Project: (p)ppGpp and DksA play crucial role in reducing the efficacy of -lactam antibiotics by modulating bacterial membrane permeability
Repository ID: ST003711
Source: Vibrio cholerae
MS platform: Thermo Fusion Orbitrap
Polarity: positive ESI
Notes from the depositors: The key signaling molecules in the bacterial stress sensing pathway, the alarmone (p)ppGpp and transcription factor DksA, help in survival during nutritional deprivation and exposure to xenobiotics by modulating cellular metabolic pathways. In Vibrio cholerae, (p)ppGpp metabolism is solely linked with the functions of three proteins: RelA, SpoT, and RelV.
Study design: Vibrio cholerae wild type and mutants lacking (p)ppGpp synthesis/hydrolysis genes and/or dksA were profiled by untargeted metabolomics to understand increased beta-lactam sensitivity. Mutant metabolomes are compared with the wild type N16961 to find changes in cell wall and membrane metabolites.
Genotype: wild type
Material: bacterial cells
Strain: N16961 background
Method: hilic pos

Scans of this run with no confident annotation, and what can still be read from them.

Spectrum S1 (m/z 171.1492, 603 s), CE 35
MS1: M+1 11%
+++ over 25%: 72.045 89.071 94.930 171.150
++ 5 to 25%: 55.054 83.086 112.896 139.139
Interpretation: Tentatively 3-Cyclohexyl-1,1-dimethylurea, CN(C)C(=O)NC1CCCCC1 (C9H18N2O, [M+H]+).
Candidates for C9H18N2O [M+H]+, with the chance of each: 3-Cyclohexyl-1,1-dimethylurea, CN(C)C(=O)NC1CCCCC1, p=60%; N,N,4,4,6-pentamethyl-5,6-dihydro-1,3-oxazin-2-amine, CC1CC(C)(C)N=C(N(C)C)O1, p=5%; not listed, p=35%
Annotated peaks: 55.054 = C4H7+; 72.045 = C3H6NO+ (C6H13N lost); 83.086 = C6H11+ (C3H8N2O lost); 89.071 = C3H9N2O+ (C6H10 lost); 171.150 = C9H19N2O+ precursor

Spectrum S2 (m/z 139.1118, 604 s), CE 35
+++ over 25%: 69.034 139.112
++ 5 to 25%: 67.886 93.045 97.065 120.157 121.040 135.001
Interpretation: Likely formula C9H14O ([M+H]+, ion C9H15O+). The spectrum may be mixed.
Candidates for C9H14O [M+H]+, with the chance of each: Isophorone, CC1=CC(=O)CC(C)(C)C1, p=25%; 2-pentylfuran, CCCCCc1ccco1, p=3%; not listed, p=72%
Annotated peaks: 69.034 = C4H5O+ (C5H10 lost); 97.065 = C6H9O+ (C3H6 lost); 139.112 = C9H15O+ precursor

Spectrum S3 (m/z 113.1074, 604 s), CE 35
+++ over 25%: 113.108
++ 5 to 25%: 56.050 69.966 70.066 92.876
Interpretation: Likely formula C6H12N2 ([M+H]+, ion C6H13N2+). The spectrum may be mixed.
Candidates for C6H12N2 [M+H]+, with the chance of each: 1,4-Diazabicyclo[2.2.2]octane, C1CN2CCN1CC2, p=48%; not listed, p=52%
Annotated peaks: 56.050 = C3H6N+ (C3H7N lost); 70.066 = C4H8N+ (C2H5N lost); 113.108 = C6H13N2+ precursor

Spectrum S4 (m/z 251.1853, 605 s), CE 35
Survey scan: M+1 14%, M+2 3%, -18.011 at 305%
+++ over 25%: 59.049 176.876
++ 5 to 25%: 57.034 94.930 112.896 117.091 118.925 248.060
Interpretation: Tentatively Tetrapropylene glycol, CC(O)COC(C)COC(C)COC(C)CO (C12H26O5, [M+H]+). Likely class: Organooxygen compounds.
Candidates for C12H26O5 [M+H]+, with the chance of each: Tetrapropylene glycol, CC(O)COC(C)COC(C)COC(C)CO, p=53%; CC(O)COC(C)COCC(C)OCC(C)O, p=6%; 1-[2-[2-(2-hydroxypropoxy)propoxy]propoxy]propan-2-ol, CC(O)COCC(C)OCC(C)OCC(C)O, p=5%; CC(O)COCC(C)OC(C)COCC(C)O, p=5%; 3-[3-[3-(3-hydroxypropoxy)propoxy]propoxy]propan-1-ol, OCCCOCCCOCCCOCCCO, p=5%; not listed, p=26%
Annotated peaks: 57.034 = C3H5O+; 59.049 = C3H7O+; 117.091 = C6H13O2+

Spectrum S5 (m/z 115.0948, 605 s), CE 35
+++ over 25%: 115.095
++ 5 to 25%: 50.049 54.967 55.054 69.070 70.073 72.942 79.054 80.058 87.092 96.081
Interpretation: Tentatively Caprolactam, OC1=NCCCCC1 (C6H11NO, [M+H]+). What was isolated is the M+1 isotope of that ion. The spectrum may be mixed.

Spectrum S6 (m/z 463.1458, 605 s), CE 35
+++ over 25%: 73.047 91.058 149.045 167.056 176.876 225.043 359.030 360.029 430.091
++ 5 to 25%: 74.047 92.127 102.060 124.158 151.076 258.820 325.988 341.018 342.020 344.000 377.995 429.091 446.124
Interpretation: Reads as siloxane background ion.

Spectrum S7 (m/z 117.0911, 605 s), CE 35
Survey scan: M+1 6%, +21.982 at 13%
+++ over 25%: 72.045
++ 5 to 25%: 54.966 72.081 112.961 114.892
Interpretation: Ion formula C6H13O2+; adduct and structure open. Some main peaks are unassigned, so the spectrum may be mixed.

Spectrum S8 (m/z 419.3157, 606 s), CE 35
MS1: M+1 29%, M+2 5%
+++ over 25%: 57.070 71.086 85.101 149.024
++ 5 to 25%: 112.896 161.962 176.876 185.096 203.017 279.179 343.211 351.664 390.045
Interpretation: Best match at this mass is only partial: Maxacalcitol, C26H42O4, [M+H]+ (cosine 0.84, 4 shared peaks). Tentative formulas, best first: C26H43O4+ (52% of fragment height). If right, neutral C26H42O4, [M+H]+. Assuming C26H43O4+: fragments: 149.024 C8H5O3+, 85.101 C6H13+, 71.086 C5H11+, 57.070 C4H9+.
